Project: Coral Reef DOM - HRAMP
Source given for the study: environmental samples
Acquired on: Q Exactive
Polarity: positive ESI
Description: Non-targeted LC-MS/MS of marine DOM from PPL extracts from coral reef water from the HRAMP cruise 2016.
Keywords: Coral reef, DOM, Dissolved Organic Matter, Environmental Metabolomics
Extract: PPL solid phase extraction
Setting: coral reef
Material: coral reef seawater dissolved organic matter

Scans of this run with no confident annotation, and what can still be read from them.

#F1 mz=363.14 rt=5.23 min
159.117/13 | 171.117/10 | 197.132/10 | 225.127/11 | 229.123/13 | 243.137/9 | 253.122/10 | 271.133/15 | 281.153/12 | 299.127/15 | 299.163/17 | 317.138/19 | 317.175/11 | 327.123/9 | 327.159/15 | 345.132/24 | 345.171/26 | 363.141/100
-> Small ions: 171.117 C13H15+, 159.117 C12H15+. No formula scored well. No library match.

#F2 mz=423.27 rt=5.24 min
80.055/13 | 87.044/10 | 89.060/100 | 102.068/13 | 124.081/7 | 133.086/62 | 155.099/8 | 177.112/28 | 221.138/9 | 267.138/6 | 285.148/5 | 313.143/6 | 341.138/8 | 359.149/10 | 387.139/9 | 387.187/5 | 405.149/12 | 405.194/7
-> Small ions: 133.086 C6H13O3+, 89.060 C4H9O2+, 87.044 C4H7O2+. Commonly read as 133.086 (polyethylene glycol unit), 89.060 (polyethylene glycol unit), though other structures fit. No formula scored well. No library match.

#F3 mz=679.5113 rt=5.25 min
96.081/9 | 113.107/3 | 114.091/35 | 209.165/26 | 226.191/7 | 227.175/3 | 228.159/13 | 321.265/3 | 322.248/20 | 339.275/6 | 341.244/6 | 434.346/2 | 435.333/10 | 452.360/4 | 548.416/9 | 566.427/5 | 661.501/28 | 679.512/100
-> Small ions: 114.091 C6H12NO+, 113.107 C6H13N2+, 96.081 C6H10N+. No formula scored well. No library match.

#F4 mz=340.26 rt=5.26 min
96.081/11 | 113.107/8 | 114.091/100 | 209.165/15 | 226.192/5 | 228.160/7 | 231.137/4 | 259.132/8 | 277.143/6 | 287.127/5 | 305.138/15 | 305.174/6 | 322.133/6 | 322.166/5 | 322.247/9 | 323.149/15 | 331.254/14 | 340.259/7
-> Small ions: 114.091 C6H12NO+, 113.107 C6H13N2+, 96.081 C6H10N+. No formula scored well. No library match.

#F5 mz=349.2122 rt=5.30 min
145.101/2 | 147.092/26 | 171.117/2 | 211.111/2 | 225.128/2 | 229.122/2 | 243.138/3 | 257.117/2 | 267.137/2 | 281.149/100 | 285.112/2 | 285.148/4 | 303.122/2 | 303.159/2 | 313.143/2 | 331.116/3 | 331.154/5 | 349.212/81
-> Small ions: 147.092 C9H11N2+. No formula scored well. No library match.

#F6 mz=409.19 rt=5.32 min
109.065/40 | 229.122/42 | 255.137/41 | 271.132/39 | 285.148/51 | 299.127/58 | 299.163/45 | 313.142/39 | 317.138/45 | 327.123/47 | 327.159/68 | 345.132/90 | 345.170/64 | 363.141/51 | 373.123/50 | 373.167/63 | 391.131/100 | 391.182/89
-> Likely calcium adduct ion: CaC17H36NO5Cl+. (p = 0.70)

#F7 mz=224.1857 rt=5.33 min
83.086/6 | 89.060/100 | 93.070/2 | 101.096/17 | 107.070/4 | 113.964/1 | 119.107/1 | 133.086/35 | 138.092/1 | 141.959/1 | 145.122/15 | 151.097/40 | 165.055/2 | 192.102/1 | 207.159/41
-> Small ions: 151.097 C6H15O4+. No formula scored well. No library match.

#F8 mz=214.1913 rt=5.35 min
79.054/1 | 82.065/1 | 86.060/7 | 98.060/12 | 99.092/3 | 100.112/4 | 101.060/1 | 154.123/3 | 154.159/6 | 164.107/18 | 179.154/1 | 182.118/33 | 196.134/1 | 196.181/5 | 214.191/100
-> Small ions: 154.159 C10H20N+, 154.123 C9H16NO+, 100.112 C6H14N+, 99.092 C5H11N2+, 98.060 C5H8NO+, 86.060 C4H8NO+. No formula scored well. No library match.
